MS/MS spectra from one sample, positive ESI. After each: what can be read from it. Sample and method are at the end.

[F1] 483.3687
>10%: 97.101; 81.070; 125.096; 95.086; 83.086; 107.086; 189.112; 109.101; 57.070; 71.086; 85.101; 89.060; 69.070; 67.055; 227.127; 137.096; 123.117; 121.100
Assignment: Best ion formula, uncertain: C28H51O6+. May be an in-source fragment. RT = 5.8 min.
Annotated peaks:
- 57.070 C4H9+
- 67.055 C5H7+
- 69.070 C5H9+
- 71.086 C5H11+
- 81.070 C6H9+
- 83.086 C6H11+
- 85.101 C6H13+
- 95.086 C7H11+
- 97.101 C7H13+
- 107.086 C8H11+
- 109.101 C8H13+
- 123.117 C9H15+
- 125.096 C8H13O+
- 137.096 C9H13O+
- 189.112 C9H17O4+
- 227.127 C12H19O4+

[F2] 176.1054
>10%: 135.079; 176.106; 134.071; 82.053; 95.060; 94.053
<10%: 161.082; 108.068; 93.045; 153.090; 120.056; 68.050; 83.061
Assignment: Best ion formula, uncertain: C9H15NNaO+. This ion alone may not settle the call. RT = 6.0 min

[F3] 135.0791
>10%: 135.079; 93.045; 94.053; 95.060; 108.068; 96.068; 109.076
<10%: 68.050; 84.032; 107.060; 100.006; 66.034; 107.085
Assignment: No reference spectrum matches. No formula scored well. Mass differences fit HCN to 108.068. By mass alone: 107.085 C8H11+, 107.060 C6H7N2+, 95.060 C5H7N2+, 93.045 C5H5N2+, 68.050 C4H6N+, 66.034 C4H4N+. RT = 5.9 min

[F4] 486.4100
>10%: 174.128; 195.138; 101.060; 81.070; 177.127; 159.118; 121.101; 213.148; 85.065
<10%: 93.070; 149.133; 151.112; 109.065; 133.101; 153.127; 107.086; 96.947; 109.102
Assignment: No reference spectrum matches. No formula scored well. By mass alone: 174.128 C12H16N+, 159.118 C12H15+, 151.112 C10H15O+, 149.133 C11H17+, 133.101 C10H13+, 109.102 C8H13+, 107.086 C8H11+, 93.070 C7H9+, 81.070 C6H9+. RT = 6.1 min

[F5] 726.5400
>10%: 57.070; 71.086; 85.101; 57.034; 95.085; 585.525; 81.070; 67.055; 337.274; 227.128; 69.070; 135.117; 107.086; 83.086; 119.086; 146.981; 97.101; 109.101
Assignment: Best ion formula, uncertain: C41H77NO7P+. RT = 6.0 min.
Annotated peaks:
- 57.034 C3H5O+
- 57.070 C4H9+
- 67.055 C5H7+
- 69.070 C5H9+
- 71.086 C5H11+
- 81.070 C6H9+
- 83.086 C6H11+
- 85.101 C6H13+
- 95.085 C7H11+
- 97.101 C7H13+
- 107.086 C8H11+
- 109.101 C8H13+
- 119.086 C9H11+
- 135.117 C10H15+
- 227.128 C12H19O4+
- 337.274 C21H37O3+
- 585.525 C39H69O3+ loss of C2H8NO4P

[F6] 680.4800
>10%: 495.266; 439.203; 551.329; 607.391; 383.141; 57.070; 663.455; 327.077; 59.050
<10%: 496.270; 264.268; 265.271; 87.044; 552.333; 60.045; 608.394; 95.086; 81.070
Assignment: [M+NH4]+ of C42H63O4P, probably Tris(2,4-di-tert-butylphenyl)phosphate, CC(C)(C)c1ccc(OP(=O)(Oc2ccc(C(C)(C)C)cc2C(C)(C)C)Oc2ccc(C(C)(C)C)cc2C(C)(C)C)c(C(C)(C)C)c1. RT = 5.9 min.
Annotated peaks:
- 57.070 C4H9+ (*C(C)(C)C)
- 59.050 C3H7O+
- 81.070 C6H9+
- 95.086 C7H11+
- 264.268 C18H34N+
- 327.077 C18H16O4P+
- 383.141 C22H24O4P+
- 439.203 C26H32O4P+
- 495.266 C30H40O4P+ loss of C12H27N
- 551.329 C34H48O4P+ loss of C8H19N
- 607.391 C38H56O4P+ loss of C4H11N
- 663.455 C42H64O4P+ loss of NH3
Chance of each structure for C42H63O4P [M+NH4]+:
- 0.83 Tris(2,4-di-tert-butylphenyl)phosphate, CC(C)(C)c1ccc(OP(=O)(Oc2ccc(C(C)(C)C)cc2C(C)(C)C)Oc2ccc(C(C)(C)C)cc2C(C)(C)C)c(C(C)(C)C)c1
- 0.17 something else

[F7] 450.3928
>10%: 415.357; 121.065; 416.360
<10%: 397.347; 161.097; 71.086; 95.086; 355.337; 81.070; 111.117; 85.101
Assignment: Best ion formula, uncertain: C28H52NO3+. This scan alone may not settle the call. RT = 6.0 min.
Annotated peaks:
- 71.086 C5H11+
- 81.070 C6H9+
- 85.101 C6H13+
- 95.086 C7H11+
- 111.117 C8H15+
- 121.065 C8H9O+
- 161.097 C11H13O+
- 355.337 C26H43+ loss of C2H9NO3
- 397.347 C28H45O+ loss of 2 H2O + NH3
- 415.357 C28H47O2+ loss of H2O + NH3

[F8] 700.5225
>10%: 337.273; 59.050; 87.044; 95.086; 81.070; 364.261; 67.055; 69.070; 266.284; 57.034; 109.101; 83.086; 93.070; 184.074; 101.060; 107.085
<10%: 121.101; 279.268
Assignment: Best ion formula, uncertain: C39H75NO7P+. This scan alone may not settle the call. RT = 6.2 min.
Annotated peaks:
- 57.034 C3H5O+
- 59.050 C3H7O+
- 67.055 C5H7+
- 69.070 C5H9+
- 81.070 C6H9+
- 83.086 C6H11+
- 87.044 C4H7O2+
- 93.070 C7H9+
- 95.086 C7H11+
- 101.060 C5H9O2+
- 107.085 C8H11+
- 109.101 C8H13+
- 184.074 C5H15NO4P+
- 266.284 C18H36N+
- 279.268 C19H35O+
- 337.273 C21H37O3+

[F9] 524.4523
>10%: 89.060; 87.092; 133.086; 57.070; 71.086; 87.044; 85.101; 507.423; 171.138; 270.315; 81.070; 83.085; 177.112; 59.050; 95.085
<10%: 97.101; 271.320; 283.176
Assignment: C28H62NO7+; most likely C28H58O7 as [M+NH4]+. No structure assigned. This scan alone may not settle the call. RT = 6.0 min.
Annotated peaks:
- 57.070 C4H9+
- 59.050 C3H7O+
- 71.086 C5H11+
- 81.070 C6H9+
- 83.085 C6H11+
- 85.101 C6H13+
- 87.044 C4H7O2+
- 95.085 C7H11+
- 97.101 C7H13+
- 171.138 C10H19O2+
- 270.315 C18H40N+
- 283.176 C12H27O7+
- 507.423 C28H59O7+ loss of NH3
Chance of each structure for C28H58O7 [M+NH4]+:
- 0.44 CCCCCCCCCCCCCCCCOCCOCCOCCOCCOCCOCCO
- 0.56 something else

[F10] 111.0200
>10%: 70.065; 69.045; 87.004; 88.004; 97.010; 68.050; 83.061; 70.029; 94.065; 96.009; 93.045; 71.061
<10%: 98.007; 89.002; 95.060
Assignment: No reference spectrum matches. No formula scored well. RT = 5.8 min

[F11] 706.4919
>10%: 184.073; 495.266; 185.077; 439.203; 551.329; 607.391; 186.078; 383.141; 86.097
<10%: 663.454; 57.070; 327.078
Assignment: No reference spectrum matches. No formula scored well. By mass alone: 86.097 C5H12N+, 57.070 C4H9+. RT = 5.9 min

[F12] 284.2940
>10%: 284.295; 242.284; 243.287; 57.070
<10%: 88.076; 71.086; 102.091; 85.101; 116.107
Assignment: Tentatively N-hexadecylacetamide, CCCCCCCCCCCCCCCCNC(C)=O or a related isomer (C18H37NO, [M+H]+). RT = 5.9 min.
Annotated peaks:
- 57.070 C4H9+
- 71.086 C5H11+
- 85.101 C6H13+ loss of C12H25NO
- 88.076 C4H10NO+ loss of C14H28
- 102.091 C5H12NO+ loss of C13H26
- 116.107 C6H14NO+ loss of C12H24
- 242.284 C16H36N+ loss of C2H2O
- 284.295 precursor
Chance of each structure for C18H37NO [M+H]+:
- 0.62 N-hexadecylacetamide, CCCCCCCCCCCCCCCCNC(C)=O
- 0.38 something else

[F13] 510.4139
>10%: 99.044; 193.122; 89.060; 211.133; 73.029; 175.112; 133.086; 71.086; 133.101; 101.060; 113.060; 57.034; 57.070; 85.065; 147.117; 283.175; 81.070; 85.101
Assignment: C30H56NO5+; most likely C30H52O5 as [M+NH4]+. No structure assigned. RT = 6.0 min.
Annotated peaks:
- 57.034 C3H5O+
- 57.070 C4H9+
- 71.086 C5H11+
- 73.029 C3H5O2+
- 81.070 C6H9+
- 85.065 C5H9O+
- 85.101 C6H13+
- 99.044 C5H7O2+
- 101.060 C5H9O2+
- 113.060 C6H9O2+
- 133.101 C10H13+
- 147.117 C11H15+
- 175.112 C12H15O+
- 193.122 C12H17O2+
- 211.133 C12H19O3+

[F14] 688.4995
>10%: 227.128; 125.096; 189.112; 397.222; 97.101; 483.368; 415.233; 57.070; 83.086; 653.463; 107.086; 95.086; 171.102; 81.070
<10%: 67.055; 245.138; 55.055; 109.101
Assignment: Best ion formula, uncertain: C37H70NO10+. RT = 5.9 min.
Annotated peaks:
- 55.055 C4H7+
- 57.070 C4H9+
- 67.055 C5H7+
- 81.070 C6H9+
- 83.086 C6H11+
- 95.086 C7H11+
- 97.101 C7H13+
- 107.086 C8H11+
- 109.101 C8H13+
- 125.096 C8H13O+
- 171.102 C9H15O3+
- 189.112 C9H17O4+
- 227.128 C12H19O4+
- 245.138 C12H21O5+
- 415.233 C21H35O8+
- 483.368 C28H51O6+
- 653.463 C37H65O9+ loss of H2O + NH3

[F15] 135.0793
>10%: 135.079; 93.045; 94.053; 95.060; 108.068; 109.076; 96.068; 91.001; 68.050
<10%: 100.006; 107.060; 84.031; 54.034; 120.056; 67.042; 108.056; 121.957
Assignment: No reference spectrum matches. No formula scored well. Mass differences fit HCN to 108.068. By mass alone: 107.060 C6H7N2+, 95.060 C5H7N2+, 93.045 C5H5N2+, 68.050 C4H6N+. RT = 6.2 min

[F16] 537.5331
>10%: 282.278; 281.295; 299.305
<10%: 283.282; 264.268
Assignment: [M+H]+ of C34H68N2O2; probably N-[2-(hexadecanoylamino)ethyl]hexadecanamide, CCCCCCCCCCCCCCCC(=O)NCCNC(=O)CCCCCCCCCCCCCCC or a near isomer. RT = 6.0 min.
Annotated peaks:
- 264.268 C18H34N+
- 281.295 C18H37N2+
- 282.278 C18H36NO+
- 299.305 C18H39N2O+
Chance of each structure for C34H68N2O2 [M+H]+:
- 0.71 N-[2-(hexadecanoylamino)ethyl]hexadecanamide, CCCCCCCCCCCCCCCC(=O)NCCNC(=O)CCCCCCCCCCCCCCC
- 0.04 2-hexyl-N-[2-(2-hexyldecanoylamino)ethyl]decanamide, CCCCCCCCC(CCCCCC)C(=O)NCCNC(=O)C(CCCCCC)CCCCCCCC
- 0.25 something else

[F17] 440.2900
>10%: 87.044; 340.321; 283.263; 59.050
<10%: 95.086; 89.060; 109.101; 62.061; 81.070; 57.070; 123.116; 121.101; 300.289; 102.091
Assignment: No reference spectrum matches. Candidate ion formulas, none certain: C24H43NO4P+ 0.23; C26H38N3O3+ 0.19. By mass alone: 109.101 C8H13+, 95.086 C7H11+, 89.060 C4H9O2+, 87.044 C4H7O2+, 59.050 C3H7O+. RT = 6.0 min

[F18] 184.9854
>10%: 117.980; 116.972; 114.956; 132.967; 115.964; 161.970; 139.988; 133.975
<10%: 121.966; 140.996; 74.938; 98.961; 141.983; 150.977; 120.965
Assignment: Reads as inorganic or metal-containing ion. RT = 6.1 min

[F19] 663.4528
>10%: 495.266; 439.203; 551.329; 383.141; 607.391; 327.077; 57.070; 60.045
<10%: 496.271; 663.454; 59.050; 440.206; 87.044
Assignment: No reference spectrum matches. No formula scored well. Mass differences fit C4H8 to 607.391. By mass alone: 60.045 C2H6NO+, 57.070 C4H9+. RT = 5.9 min

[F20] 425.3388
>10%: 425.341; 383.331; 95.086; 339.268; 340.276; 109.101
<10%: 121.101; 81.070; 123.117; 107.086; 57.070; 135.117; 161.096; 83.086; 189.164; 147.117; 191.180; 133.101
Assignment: Best ion formula, uncertain: C29H45O2+. This scan alone may not settle the call. RT = 5.9 min.
Annotated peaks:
- 57.070 C4H9+
- 81.070 C6H9+
- 83.086 C6H11+
- 95.086 C7H11+
- 107.086 C8H11+
- 109.101 C8H13+
- 123.117 C9H15+
- 133.101 C10H13+
- 135.117 C10H15+
- 147.117 C11H15+
- 161.096 C11H13O+
- 189.164 C14H21+
- 191.180 C14H23+
- 339.268 C24H35O+ loss of C5H10O
- 340.276 C24H36O+•
- 383.331 C27H43O+ loss of C2H2O
- 425.341 precursor

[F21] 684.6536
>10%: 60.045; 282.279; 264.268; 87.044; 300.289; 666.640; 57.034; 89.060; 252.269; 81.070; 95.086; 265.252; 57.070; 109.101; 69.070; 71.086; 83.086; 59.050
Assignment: Best ion formula, uncertain: C42H86NO5+. This ion alone may not settle the call. RT = 6.2 min.
Annotated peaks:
- 57.034 C3H5O+
- 57.070 C4H9+
- 59.050 C3H7O+
- 60.045 C2H6NO+
- 69.070 C5H9+
- 71.086 C5H11+
- 81.070 C6H9+
- 83.086 C6H11+
- 87.044 C4H7O2+
- 95.086 C7H11+
- 109.101 C8H13+
- 252.269 C17H34N+
- 264.268 C18H34N+
- 265.252 C18H33O+
- 282.279 C18H36NO+
- 300.289 C18H38NO2+
- 666.640 C42H84NO4+ loss of H2O

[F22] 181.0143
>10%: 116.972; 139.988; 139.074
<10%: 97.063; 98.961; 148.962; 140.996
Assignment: Reads as nickel adduct ion (NiC6H9N3+). RT = 5.9 min

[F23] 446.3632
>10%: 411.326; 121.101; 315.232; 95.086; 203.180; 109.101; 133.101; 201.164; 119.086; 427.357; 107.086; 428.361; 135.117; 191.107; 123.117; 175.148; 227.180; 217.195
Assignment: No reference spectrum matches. Candidate ion formulas, none certain: C28H48NO3+ 0.71. Top candidate: [M+H]+ of C28H47NO3. Assuming C28H48NO3+: fragments: 411.326 C28H43O2+, 315.232 C21H31O2+, 227.180 C17H23+, 217.195 C16H25+, 203.180 C15H23+, 201.164 C15H21+, 191.107 C12H15O2+, 175.148 C13H19+, 135.117 C10H15+, 133.101 C10H13+, 123.117 C9H15+, 119.086 C9H11+, 109.101 C8H13+, 107.086 C8H11+, 95.086 C7H11+. Mass differences fit H2O + NH3 to 411.326. RT = 5.8 min

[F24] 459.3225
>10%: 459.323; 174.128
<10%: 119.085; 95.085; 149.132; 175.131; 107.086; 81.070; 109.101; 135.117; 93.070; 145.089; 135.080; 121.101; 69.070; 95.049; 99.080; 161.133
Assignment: The ion is C30H44NaO2+. This ion alone may not settle the call. RT = 6.0 min

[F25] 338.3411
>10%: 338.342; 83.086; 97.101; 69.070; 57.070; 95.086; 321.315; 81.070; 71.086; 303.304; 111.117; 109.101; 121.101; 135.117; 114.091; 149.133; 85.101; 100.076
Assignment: C22H44NO+; most likely C22H43NO as [M+H]+. No structure assigned. Likely class: Fatty Acyls. RT = 6.2 min.
Annotated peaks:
- 57.070 C4H9+
- 69.070 C5H9+
- 71.086 C5H11+
- 81.070 C6H9+
- 83.086 C6H11+
- 85.101 C6H13+
- 95.086 C7H11+
- 97.101 C7H13+
- 100.076 C5H10NO+
- 109.101 C8H13+
- 111.117 C8H15+
- 114.091 C6H12NO+
- 135.117 C10H15+
- 149.133 C11H17+ loss of C11H27NO
- 303.304 C22H39+ loss of H2O + NH3
- 321.315 C22H41O+ loss of NH3
- 338.342 precursor

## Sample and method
Organism: Homo sapiens
Instrument: Q Exactive
Sample metadata: method: C18 positive ESI, Q Exactive; clinical group: healthy; extract: ethanol-water (9:1); material: vagina
Data set: Amerindians UrbanizationGradient
Tags: feces, urine, skin, urban
